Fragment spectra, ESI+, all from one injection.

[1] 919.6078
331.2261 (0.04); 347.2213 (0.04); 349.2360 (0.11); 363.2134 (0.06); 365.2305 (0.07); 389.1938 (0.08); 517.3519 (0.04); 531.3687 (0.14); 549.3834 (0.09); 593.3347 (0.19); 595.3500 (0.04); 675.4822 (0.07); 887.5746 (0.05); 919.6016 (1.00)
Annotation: No formula scored well. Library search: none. Elutes at 10.5 min.

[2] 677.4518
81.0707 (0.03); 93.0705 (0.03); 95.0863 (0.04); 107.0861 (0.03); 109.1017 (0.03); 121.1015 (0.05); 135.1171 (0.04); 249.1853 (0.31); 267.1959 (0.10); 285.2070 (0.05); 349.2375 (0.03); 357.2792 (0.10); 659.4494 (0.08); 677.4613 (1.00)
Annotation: Small ions: 135.1171 C10H15+, 121.1015 C9H13+, 109.1017 C8H13+, 107.0861 C8H11+, 95.0863 C7H11+, 93.0705 C7H9+, 81.0707 C6H9+. No formula scored well. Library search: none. Elutes at 10.0 min.

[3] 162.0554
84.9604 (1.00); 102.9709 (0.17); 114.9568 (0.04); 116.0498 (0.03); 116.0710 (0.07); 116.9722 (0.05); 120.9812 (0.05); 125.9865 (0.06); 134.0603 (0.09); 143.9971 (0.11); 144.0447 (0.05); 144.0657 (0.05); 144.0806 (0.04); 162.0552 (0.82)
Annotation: Tentative composition C9H8NO2+. Some main peaks are unassigned, so the spectrum may be mixed. Elutes at 14.1 min.

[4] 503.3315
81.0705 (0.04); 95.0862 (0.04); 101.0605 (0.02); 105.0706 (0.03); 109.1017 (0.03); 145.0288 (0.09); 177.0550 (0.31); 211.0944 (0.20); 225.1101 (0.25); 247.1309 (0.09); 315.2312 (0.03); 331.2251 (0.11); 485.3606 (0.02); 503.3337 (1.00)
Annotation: Small ions: 109.1017 C8H13+, 105.0706 C8H9+, 101.0605 C5H9O2+, 95.0862 C7H11+, 81.0705 C6H9+. No formula scored well. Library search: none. Elutes at 10.4 min.

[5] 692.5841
81.0705 (0.07) "C6H9+"; 95.0861 (0.07) "C7H11+"; 135.1170 (0.10) "C10H15+"; 147.1170 (0.07) "C11H15+"; 149.1327 (0.08) "C11H17+"; 215.1795 (0.09) "C16H23+"; 247.1694 (0.07) "C16H23O2+"; 261.1850 (0.07) "C17H25O2+"; 265.2527 (0.08) "C18H33O+"; 283.2633 (0.15) "C18H35O2+"; 311.2733 (0.07) "C23H35+"; 321.2578 (0.09) "C24H33+"; 339.2684 (0.21) "C24H35O+"; 357.2790 (1.00) "C24H37O2+"
Annotation: Ion C42H78NO6+, likely [M+NH4]+ of C42H74O6; structure open. Estimated probability 0.77. Elutes at 11.4 min.
Chance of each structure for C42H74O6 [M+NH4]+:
- CCCCCCC(O)CCCCCCCCCCC(=O)OC1CCC2(C)C(C1)CC(O)C1C2CCC2(C)C(C(C)CCC(=O)O)CCC12 (in silico): 0.05
- CCCCCCC(O)CCCCCCCCCCC(=O)OC1CCC2(C)C(CCC3C2CC(O)C2(C)C(C(C)CCC(=O)O)CCC32)C1 (in silico): 0.05
- something else: 0.90

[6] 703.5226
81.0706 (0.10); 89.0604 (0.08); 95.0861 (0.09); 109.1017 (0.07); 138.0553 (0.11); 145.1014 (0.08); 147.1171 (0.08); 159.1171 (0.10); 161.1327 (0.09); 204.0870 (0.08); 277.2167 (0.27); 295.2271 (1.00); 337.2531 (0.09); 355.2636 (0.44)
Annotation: Small ions: 161.1327 C12H17+, 159.1171 C12H15+, 147.1171 C11H15+, 145.1014 C11H13+, 109.1017 C8H13+, 95.0861 C7H11+, 89.0604 C4H9O2+, 81.0706 C6H9+. No formula scored well. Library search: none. Elutes at 9.8 min.

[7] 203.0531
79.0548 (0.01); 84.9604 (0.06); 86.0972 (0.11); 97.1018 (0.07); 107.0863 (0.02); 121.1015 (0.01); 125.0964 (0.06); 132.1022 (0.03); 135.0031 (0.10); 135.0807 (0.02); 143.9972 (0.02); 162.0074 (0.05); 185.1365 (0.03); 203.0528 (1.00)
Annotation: Small ions: 79.0548 C6H7+. No formula scored well. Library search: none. Elutes at 15.0 min.

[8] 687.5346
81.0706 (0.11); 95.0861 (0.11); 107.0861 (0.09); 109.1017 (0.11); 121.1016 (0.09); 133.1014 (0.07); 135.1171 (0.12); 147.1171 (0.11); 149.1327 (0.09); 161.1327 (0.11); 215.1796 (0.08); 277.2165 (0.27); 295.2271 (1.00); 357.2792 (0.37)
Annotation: Candidate ion formulas, none certain: C46H71O4+ 0.53. If right, neutral C46H70O4, [M+H]+. Under C46H71O4+: peaks explained: 357.2792 C24H37O2+, 295.2271 C18H31O3+, 277.2165 C18H29O2+, 215.1796 C16H23+, 161.1327 C12H17+, 149.1327 C11H17+, 147.1171 C11H15+, 135.1171 C10H15+, 133.1014 C10H13+, 121.1016 C9H13+, 109.1017 C8H13+, 107.0861 C8H11+, 95.0861 C7H11+, 81.0706 C6H9+. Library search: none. Elutes at 10.3 min.

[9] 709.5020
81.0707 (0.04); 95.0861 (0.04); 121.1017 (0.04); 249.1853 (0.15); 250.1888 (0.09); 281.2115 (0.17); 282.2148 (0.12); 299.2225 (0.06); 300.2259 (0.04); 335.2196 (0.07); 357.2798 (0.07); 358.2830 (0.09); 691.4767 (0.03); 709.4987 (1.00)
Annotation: Small ions: 121.1017 C9H13+, 95.0861 C7H11+, 81.0707 C6H9+. No formula scored well. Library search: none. Elutes at 10.5 min.

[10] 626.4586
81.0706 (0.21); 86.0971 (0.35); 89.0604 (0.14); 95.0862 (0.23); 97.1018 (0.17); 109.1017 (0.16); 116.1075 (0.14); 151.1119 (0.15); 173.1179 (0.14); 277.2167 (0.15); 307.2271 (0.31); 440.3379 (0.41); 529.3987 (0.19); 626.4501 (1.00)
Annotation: Small ions: 173.1179 C9H17O3+, 116.1075 C6H14NO+, 109.1017 C8H13+, 97.1018 C7H13+, 95.0862 C7H11+, 89.0604 C4H9O2+, 86.0971 C5H12N+, 81.0706 C6H9+. No formula scored well. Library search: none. Elutes at 10.3 min.

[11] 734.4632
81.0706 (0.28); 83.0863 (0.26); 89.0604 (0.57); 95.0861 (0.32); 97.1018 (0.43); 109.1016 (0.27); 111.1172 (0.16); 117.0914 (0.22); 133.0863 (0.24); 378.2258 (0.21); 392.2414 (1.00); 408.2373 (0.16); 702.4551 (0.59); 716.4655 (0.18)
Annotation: Small ions: 133.0863 C6H13O3+, 117.0914 C6H13O2+, 111.1172 C8H15+, 109.1016 C8H13+, 97.1018 C7H13+, 95.0861 C7H11+, 89.0604 C4H9O2+, 83.0863 C6H11+, 81.0706 C6H9+. No formula scored well. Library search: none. Elutes at 10.4 min.

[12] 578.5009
81.0706 (0.32) "C6H9+"; 83.0863 (0.64) "C6H11+"; 85.1019 (0.14) "C6H13+"; 89.0604 (1.00); 95.0862 (0.37) "C7H11+"; 97.1018 (0.95) "C7H13+"; 109.1017 (0.28) "C8H13+"; 111.1174 (0.51) "C8H15+"; 123.1172 (0.13) "C9H15+"; 125.1330 (0.18) "C9H17+"; 131.1070 (0.22) "C7H15O2+"; 133.0864 (0.09); 177.1125 (0.19); 339.3261 (0.22)
Annotation: Tentative composition C32H68NO7+. This ion alone may not settle the call. Estimated probability 0.69. Elutes at 11.0 min.

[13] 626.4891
81.0707 (0.08) "C6H9+"; 83.0863 (0.12) "C6H11+"; 85.1019 (0.33) "C6H13+"; 87.0448 (0.19) "C4H7O2+"; 89.0604 (0.68) "C4H9O2+"; 97.1018 (0.18) "C7H13+"; 103.0396 (1.00) "C4H7O3+"; 103.0759 (0.15) "C5H11O2+"; 111.1173 (0.09) "C8H15+"; 117.0914 (0.18) "C6H13O2+"; 133.0863 (0.26) "C6H13O3+"; 147.0655 (0.11) "C6H11O4+"; 177.1125 (0.10) "C8H17O4+"; 313.3109 (0.08) "C20H41O2+"
Annotation: [M+NH4]+ of C32H64O10; a weak lead is CCCCCCCCCCCCCCCCOCCOCCOCCOCCOCCOCCOCCOCC(=O)O or something close to it. Likely class: Carboxylic acids and derivatives. Estimated probability 0.68. Elutes at 10.6 min.
Chance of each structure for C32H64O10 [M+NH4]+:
- CCCCCCCCCCCCCCCCOCCOCCOCCOCCOCCOCCOCCOCC(=O)O: 0.68
- something else: 0.32

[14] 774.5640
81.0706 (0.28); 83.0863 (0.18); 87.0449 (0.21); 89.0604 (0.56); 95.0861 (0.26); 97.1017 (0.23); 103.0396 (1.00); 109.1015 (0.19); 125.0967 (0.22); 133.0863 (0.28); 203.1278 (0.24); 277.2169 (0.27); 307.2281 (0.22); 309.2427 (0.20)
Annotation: Small ions: 133.0863 C6H13O3+, 125.0967 C8H13O+, 109.1015 C8H13+, 103.0396 C4H7O3+, 97.1017 C7H13+, 95.0861 C7H11+, 89.0604 C4H9O2+, 87.0449 C4H7O2+, 83.0863 C6H11+, 81.0706 C6H9+. No formula scored well. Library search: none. Elutes at 10.2 min.

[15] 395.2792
81.0706 (0.06) "C6H9+"; 83.0862 (0.02) "C6H11+"; 93.0705 (0.02) "C7H9+"; 95.0861 (0.04) "C7H11+"; 105.0704 (0.16) "C8H9+"; 107.0860 (0.03) "C8H11+"; 109.1016 (0.03) "C8H13+"; 121.1015 (0.02) "C9H13+"; 133.1014 (0.03) "C10H13+"; 145.1014 (0.04) "C11H13+"; 147.1172 (0.03) "C11H15+"; 159.1171 (0.03) "C12H15+"; 335.2206 (0.02) "C18H32NaO4+ (C3H8O lost)"; 395.2785 (1.00) "C21H40NaO5+ (precursor)"
Annotation: Ion C21H40NaO5+, likely [M+Na]+ of C21H40O5; structure open. Estimated probability 0.73. Elutes at 9.8 min.

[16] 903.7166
83.0863 (0.07) "C6H11+"; 85.1019 (0.19) "C6H13+"; 86.1052 (0.03); 87.0447 (0.08) "C4H7O2+"; 89.0604 (0.45); 90.0637 (0.04); 97.1018 (0.10) "C7H13+"; 111.1173 (0.06) "C8H15+"; 117.0915 (0.17) "C6H13O2+"; 133.0863 (0.12); 161.1177 (0.03) "C8H17O3+"; 177.1124 (0.06); 313.3099 (0.03) "C20H41O2+"; 903.7134 (1.00) "C49H100NaO12+ (precursor)"
Annotation: Ion C49H100NaO12+, likely [M+Na]+ of C49H100O12; structure open. This ion alone may not settle the call. Estimated probability 0.74. Elutes at 11.2 min.

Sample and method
Source: Mus musculus
Instrument: Q Exactive
Preparation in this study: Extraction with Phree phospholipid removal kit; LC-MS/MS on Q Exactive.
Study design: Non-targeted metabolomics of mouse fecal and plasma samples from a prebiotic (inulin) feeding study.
Extract: Phree phospholipid removal kit
Material: feces
Treatment: inulin prebiotic
Dataset: Plasma and Fecal Samples
MassIVE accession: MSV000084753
